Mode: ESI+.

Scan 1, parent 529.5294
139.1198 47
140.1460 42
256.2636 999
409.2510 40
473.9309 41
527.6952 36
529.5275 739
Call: Tentative formulas, best first: C32H69N2O3+ (score 0.15, explains 38%). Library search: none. RT = 3.5 min

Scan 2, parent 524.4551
89.0610 24
133.0851 48
177.1108 26
184.0713 25
283.1747 35 C12H27O7+
313.3122 31
339.2880 36
464.2722 20
506.3619 16
507.4249 507 C28H59O7+ (loss of NH3)
524.4515 999 C28H62NO7+ precursor
Call: Ion formula probably C28H62NO7+. This scan alone may not settle the call. RT = 3.5 min.
Structure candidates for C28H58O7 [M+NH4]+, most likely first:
  CCCCCCCCCCCCCCCCOCCOCCOCCOCCOCCOCCO 25%
  other 75%

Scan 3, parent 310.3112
55.0563 15
57.0731 16
69.0724 30
81.0700 11 C6H9+
83.0871 26
93.0713 10
95.0868 14 C7H11+
97.0670 8
97.1022 23 C7H13+
100.0776 9
109.1016 12 C8H13+
111.0813 12 C7H11O+
111.1175 11 C8H15+
114.0914 11 C6H12NO+
121.1027 21
123.1175 10 C9H15+
125.1307 9
128.1066 12 C7H14NO+
135.1174 30 C10H15+
139.1109 10 C9H15O+
142.1221 9 C8H16NO+
149.1320 20 C11H17+
153.1289 9
163.1468 15
167.1409 8
177.1639 11
184.1717 11
205.1930 9
212.1987 8
219.2134 11
226.2210 9
240.2321 16 C15H30NO+ (loss of C5H10)
268.2963 12
275.2733 101 C20H35+ (loss of H2O + NH3)
293.2830 130 C20H37O+ (loss of NH3)
310.3112 999 C20H40NO+ precursor
Call: Tentatively the lipid FA 20:1 amide (C20H39NO, [M+H]+). RT = 3.6 min

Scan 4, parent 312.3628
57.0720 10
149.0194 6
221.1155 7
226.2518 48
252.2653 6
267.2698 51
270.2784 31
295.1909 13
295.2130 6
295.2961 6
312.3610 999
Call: Ion formula probably C21H46N+. RT = 3.6 min

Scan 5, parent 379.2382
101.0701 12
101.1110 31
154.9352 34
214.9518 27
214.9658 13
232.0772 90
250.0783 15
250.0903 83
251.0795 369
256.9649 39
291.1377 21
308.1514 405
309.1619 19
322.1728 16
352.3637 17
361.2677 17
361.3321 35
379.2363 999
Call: Ion formula C24H31N2O2+; adduct and structure open. This scan alone may not settle the call. RT = 3.6 min

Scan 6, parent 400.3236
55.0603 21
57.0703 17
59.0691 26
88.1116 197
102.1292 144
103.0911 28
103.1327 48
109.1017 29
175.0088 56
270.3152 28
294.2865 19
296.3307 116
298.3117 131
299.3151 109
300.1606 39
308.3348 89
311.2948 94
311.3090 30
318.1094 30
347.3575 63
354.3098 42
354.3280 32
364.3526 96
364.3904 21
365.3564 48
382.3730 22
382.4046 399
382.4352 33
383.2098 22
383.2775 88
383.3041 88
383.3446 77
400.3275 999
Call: By mass alone: 109.1017 C8H13+, 88.1116 C5H14N+. No confident formula. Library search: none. RT = 3.6 min

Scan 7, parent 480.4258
88.1119 111
89.0600 43
89.1177 71
133.0835 59
167.9930 46
177.1117 30
239.1449 72
339.2952 26
463.3966 818 C26H55O6+ (loss of NH3)
480.4243 999 C26H58NO6+ precursor
Call: Tentatively 2-[2-[2-[2-(2-hexadecoxyethoxy)ethoxy]ethoxy]ethoxy]ethanol, CCCCCCCCCCCCCCCCOCCOCCOCCOCCOCCO or a related isomer (C26H54O6, [M+NH4]+). RT = 3.6 min.
Structure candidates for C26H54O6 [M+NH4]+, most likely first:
  2-[2-[2-[2-(2-hexadecoxyethoxy)ethoxy]ethoxy]ethoxy]ethanol, CCCCCCCCCCCCCCCCOCCOCCOCCOCCOCCO 60%
  other 40%

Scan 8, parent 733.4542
135.0797 59 C9H11O+
151.0742 97 C7H9N3O+•
184.0752 31
191.1422 269
207.1392 187 C13H19O2+
410.1688 89 C22H24N3O5+
436.3317 40 C28H42N3O+
452.2251 45
508.2888 40
510.2883 59
548.2451 42
586.2836 40
642.3588 45
660.3262 37
660.3690 78 C38H50N3O7+ (loss of C4H11N)
698.4142 684 C42H56N3O6+ (loss of H2O + NH3)
716.4279 936 C42H58N3O7+ (loss of NH3)
733.4526 999 C42H61N4O7+ precursor
Call: Ion formula probably C42H61N4O7+. Class: Benzene and substituted derivatives. RT = 3.6 min

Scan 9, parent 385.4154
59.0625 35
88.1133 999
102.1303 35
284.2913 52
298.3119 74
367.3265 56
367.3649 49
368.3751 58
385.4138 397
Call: By mass alone: 88.1133 C5H14N+. Tentative formulas, best first: C24H53N2O+ (score 0.12, explains 43%). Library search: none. RT = 3.6 min

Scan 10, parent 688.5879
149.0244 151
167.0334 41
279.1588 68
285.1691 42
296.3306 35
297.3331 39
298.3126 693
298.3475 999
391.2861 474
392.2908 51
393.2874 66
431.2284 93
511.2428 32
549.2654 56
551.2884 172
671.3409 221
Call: Tentative formulas, best first: C43H78NO5+ (score 0.47, explains 66%). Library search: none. RT = 3.6 min

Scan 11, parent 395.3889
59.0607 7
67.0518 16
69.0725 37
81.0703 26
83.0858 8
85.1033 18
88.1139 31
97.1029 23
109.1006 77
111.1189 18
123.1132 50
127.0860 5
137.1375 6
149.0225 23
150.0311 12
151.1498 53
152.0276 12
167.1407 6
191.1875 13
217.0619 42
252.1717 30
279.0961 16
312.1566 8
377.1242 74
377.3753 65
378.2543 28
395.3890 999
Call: C26H51O2+; most likely C26H50O2 as [M+H]+. No structure assigned. RT = 3.8 min

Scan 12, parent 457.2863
289.0980 115 C16H18O3P+
345.1620 248 C20H26O3P+
401.2246 999 C24H34O3P+ (loss of C4H8)
457.2883 850 C28H42O3P+ precursor
Call: C28H42O3P+; most likely C28H41O3P as [M+H]+. No structure assigned. RT = 3.8 min.
Structure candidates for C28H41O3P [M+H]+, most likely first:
  CC(C)(C)c1cc(C(C)(C)C)c2op(O)oc3c(C(C)(C)C)cc(C(C)(C)C)cc3c2c1 27%
  other 73%

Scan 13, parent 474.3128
289.0988 51 C16H18O3P+
345.1613 149 C20H26O3P+
401.2252 710 C24H34O3P+ (loss of C4H11N)
457.2873 999 C28H42O3P+ (loss of NH3)
474.3156 115 C28H45NO3P+ precursor
Call: Ion formula probably C28H45NO3P+. This ion alone may not settle the call. RT = 3.8 min

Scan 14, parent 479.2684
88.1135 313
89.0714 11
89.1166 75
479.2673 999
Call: Ion formula probably C28H41NaO3P+. This ion alone may not settle the call. RT = 3.8 min

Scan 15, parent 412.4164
325.3332 33
395.3876 999 C26H51O2+ (loss of NH3)
412.4215 456
Call: C26H54NO2+; most likely C26H50O2 as [M+NH4]+. No structure assigned. Class: Fatty Acyls. RT = 3.8 min

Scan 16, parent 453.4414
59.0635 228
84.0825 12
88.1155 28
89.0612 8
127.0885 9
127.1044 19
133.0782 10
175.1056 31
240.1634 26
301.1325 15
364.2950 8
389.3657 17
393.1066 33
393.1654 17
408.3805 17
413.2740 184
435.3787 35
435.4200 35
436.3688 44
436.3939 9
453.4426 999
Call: Ion formula C28H57N2O2+; adduct and structure open. This ion alone may not settle the call. RT = 3.8 min

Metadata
Organism or sample type: Mus musculus
Study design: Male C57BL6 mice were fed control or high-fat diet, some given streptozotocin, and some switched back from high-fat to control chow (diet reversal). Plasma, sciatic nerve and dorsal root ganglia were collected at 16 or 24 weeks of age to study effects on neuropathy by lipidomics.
Treatment: high-fat diet plus streptozotocin
Strain: C57BL/6
Time: 24 weeks of age
Material: dorsal root ganglia
Project: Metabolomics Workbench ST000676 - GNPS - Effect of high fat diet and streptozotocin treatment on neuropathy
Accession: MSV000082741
